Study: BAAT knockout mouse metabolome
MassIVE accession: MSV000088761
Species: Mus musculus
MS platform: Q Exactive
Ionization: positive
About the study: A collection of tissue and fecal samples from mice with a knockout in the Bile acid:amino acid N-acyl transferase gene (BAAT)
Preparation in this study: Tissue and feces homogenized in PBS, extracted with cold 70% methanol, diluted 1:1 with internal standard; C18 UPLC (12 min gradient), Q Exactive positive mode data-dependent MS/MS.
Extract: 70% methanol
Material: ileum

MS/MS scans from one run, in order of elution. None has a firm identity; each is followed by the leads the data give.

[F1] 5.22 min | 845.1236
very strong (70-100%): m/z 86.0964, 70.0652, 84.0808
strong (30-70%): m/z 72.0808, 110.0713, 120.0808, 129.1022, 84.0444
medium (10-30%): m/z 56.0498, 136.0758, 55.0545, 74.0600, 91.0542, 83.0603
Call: Small ions: 136.0758 C8H10NO+, 129.1022 C6H13N2O+, 120.0808 C8H10N+, 110.0713 C5H8N3+, 91.0542 C7H7+, 86.0964 C5H12N+, 84.0808 C5H10N+, 84.0444 C4H6NO+, 83.0603 C4H7N2+, 74.0600 C3H8NO+, 72.0808 C4H10N+, 70.0652 C4H8N+, 56.0498 C3H6N+, 55.0545 C4H7+. Formula: undetermined. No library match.

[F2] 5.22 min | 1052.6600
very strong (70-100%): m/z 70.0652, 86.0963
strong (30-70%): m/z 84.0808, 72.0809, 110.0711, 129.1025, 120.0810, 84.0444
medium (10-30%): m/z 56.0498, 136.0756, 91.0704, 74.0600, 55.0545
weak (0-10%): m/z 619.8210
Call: Small ions: 136.0756 C8H10NO+, 129.1025 C6H13N2O+, 120.0810 C8H10N+, 110.0711 C5H8N3+, 86.0963 C5H12N+, 84.0808 C5H10N+, 84.0444 C4H6NO+, 74.0600 C3H8NO+, 72.0809 C4H10N+, 70.0652 C4H8N+, 56.0498 C3H6N+, 55.0545 C4H7+. Formula: undetermined. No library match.

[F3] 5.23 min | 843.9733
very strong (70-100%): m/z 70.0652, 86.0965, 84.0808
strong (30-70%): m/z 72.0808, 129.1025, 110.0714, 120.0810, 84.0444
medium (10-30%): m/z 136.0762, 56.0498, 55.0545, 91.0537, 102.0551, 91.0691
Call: Small ions: 136.0762 C8H10NO+, 129.1025 C6H13N2O+, 120.0810 C8H10N+, 110.0714 C5H8N3+, 102.0551 C4H8NO2+, 91.0537 C7H7+, 86.0965 C5H12N+, 84.0808 C5H10N+, 84.0444 C4H6NO+, 72.0808 C4H10N+, 70.0652 C4H8N+, 56.0498 C3H6N+, 55.0545 C4H7+. Formula: undetermined. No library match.

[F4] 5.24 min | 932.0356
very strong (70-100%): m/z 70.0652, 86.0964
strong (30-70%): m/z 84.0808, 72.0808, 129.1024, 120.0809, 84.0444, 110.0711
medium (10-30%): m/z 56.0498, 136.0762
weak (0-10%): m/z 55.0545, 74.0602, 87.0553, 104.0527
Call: Small ions: 136.0762 C8H10NO+, 129.1024 C6H13N2O+, 120.0809 C8H10N+, 110.0711 C5H8N3+, 87.0553 C3H7N2O+, 86.0964 C5H12N+, 84.0808 C5H10N+, 84.0444 C4H6NO+, 74.0602 C3H8NO+, 72.0808 C4H10N+, 70.0652 C4H8N+, 56.0498 C3H6N+, 55.0545 C4H7+. Formula: undetermined. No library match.

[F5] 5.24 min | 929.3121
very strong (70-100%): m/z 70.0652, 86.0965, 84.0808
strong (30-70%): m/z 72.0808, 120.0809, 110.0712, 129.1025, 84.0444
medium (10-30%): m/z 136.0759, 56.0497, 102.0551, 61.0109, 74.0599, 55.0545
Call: Small ions: 136.0759 C8H10NO+, 129.1025 C6H13N2O+, 120.0809 C8H10N+, 110.0712 C5H8N3+, 102.0551 C4H8NO2+, 86.0965 C5H12N+, 84.0808 C5H10N+, 84.0444 C4H6NO+, 74.0599 C3H8NO+, 72.0808 C4H10N+, 70.0652 C4H8N+, 56.0497 C3H6N+, 55.0545 C4H7+. Formula: undetermined. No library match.

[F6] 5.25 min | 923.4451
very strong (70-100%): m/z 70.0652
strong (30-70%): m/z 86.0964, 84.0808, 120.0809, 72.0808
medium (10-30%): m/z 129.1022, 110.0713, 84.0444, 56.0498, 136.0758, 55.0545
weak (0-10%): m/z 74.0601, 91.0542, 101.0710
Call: Small ions: 136.0758 C8H10NO+, 129.1022 C6H13N2O+, 120.0809 C8H10N+, 110.0713 C5H8N3+, 101.0710 C4H9N2O+, 91.0542 C7H7+, 86.0964 C5H12N+, 84.0808 C5H10N+, 84.0444 C4H6NO+, 74.0601 C3H8NO+, 72.0808 C4H10N+, 70.0652 C4H8N+, 56.0498 C3H6N+, 55.0545 C4H7+. Formula: undetermined. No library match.

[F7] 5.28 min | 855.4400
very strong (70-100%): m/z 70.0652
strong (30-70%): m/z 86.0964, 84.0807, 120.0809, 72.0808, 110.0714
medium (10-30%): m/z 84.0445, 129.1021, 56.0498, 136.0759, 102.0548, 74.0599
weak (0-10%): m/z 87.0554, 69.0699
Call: Small ions: 136.0759 C8H10NO+, 129.1021 C6H13N2O+, 120.0809 C8H10N+, 110.0714 C5H8N3+, 102.0548 C4H8NO2+, 87.0554 C3H7N2O+, 86.0964 C5H12N+, 84.0807 C5H10N+, 84.0445 C4H6NO+, 74.0599 C3H8NO+, 72.0808 C4H10N+, 70.0652 C4H8N+, 69.0699 C5H9+, 56.0498 C3H6N+. Formula: undetermined. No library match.

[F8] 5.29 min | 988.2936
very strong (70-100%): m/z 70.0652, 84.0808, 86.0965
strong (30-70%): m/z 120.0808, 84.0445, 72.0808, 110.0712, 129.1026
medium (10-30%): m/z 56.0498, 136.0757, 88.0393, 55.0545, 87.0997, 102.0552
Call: Small ions: 136.0757 C8H10NO+, 129.1026 C6H13N2O+, 120.0808 C8H10N+, 110.0712 C5H8N3+, 102.0552 C4H8NO2+, 88.0393 C3H6NO2+, 86.0965 C5H12N+, 84.0808 C5H10N+, 84.0445 C4H6NO+, 72.0808 C4H10N+, 70.0652 C4H8N+, 56.0498 C3H6N+, 55.0545 C4H7+. Formula: undetermined. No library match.

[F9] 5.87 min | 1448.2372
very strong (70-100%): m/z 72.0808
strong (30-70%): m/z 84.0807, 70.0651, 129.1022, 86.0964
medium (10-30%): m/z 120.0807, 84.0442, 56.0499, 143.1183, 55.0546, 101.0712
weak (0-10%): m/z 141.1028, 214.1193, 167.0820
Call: Small ions: 167.0820 C8H11N2O2+, 143.1183 C7H15N2O+, 141.1028 C7H13N2O+, 129.1022 C6H13N2O+, 120.0807 C8H10N+, 101.0712 C4H9N2O+, 86.0964 C5H12N+, 84.0807 C5H10N+, 84.0442 C4H6NO+, 72.0808 C4H10N+, 70.0651 C4H8N+, 56.0499 C3H6N+, 55.0546 C4H7+. Formula: undetermined. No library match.

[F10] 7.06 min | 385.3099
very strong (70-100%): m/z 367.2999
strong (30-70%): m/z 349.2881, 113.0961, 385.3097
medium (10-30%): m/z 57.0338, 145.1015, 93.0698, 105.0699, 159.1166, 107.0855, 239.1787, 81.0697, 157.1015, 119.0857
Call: Mass differences fit H2O to 367.2999, 2 H2O to 349.2881. Small ions: 159.1166 C12H15+, 157.1015 C12H13+, 145.1015 C11H13+, 119.0857 C9H11+, 113.0961 C7H13O+, 107.0855 C8H11+, 105.0699 C8H9+, 93.0698 C7H9+, 81.0697 C6H9+, 57.0338 C3H5O+. Formula: undetermined. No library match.

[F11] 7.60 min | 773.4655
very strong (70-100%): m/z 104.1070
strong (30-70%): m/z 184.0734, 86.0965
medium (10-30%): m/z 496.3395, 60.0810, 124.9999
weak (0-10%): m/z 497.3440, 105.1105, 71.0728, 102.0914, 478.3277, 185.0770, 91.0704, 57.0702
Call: Small ions: 104.1070 C5H14NO+, 86.0965 C5H12N+, 60.0810 C3H10N+. Formula: undetermined. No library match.

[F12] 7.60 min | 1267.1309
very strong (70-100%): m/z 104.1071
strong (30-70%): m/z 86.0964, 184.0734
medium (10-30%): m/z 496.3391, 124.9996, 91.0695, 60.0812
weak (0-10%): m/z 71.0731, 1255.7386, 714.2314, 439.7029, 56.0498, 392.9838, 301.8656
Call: Small ions: 104.1071 C5H14NO+, 86.0964 C5H12N+, 60.0812 C3H10N+. Formula: undetermined. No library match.

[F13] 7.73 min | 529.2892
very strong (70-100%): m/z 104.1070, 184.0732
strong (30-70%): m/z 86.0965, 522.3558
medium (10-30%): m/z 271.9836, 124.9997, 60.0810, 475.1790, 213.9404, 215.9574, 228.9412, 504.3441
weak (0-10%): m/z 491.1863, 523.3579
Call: Small ions: 104.1070 C5H14NO+, 86.0965 C5H12N+, 60.0810 C3H10N+. Formula: undetermined. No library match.

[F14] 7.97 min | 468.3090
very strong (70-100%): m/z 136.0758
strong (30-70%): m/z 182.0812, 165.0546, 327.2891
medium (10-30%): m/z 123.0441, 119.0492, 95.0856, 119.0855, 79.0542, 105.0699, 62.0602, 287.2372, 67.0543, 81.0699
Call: Tentatively the lipid FA 20:4 amide of tyrosine (C29H41NO4, [M+H]+).
Peaks:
  m/z 62.0602 C2H8NO+
  m/z 67.0543 C5H7+
  m/z 79.0542 C6H7+
  m/z 81.0699 C6H9+
  m/z 95.0856 C7H11+
  m/z 105.0699 C8H9+
  m/z 119.0492 C8H7O+
  m/z 119.0855 C9H11+
  m/z 123.0441 C7H7O2+
  m/z 136.0758 C8H10NO+
  m/z 165.0546 C9H9O3+
  m/z 182.0812 C9H12NO3+
  m/z 287.2372 C20H31O+
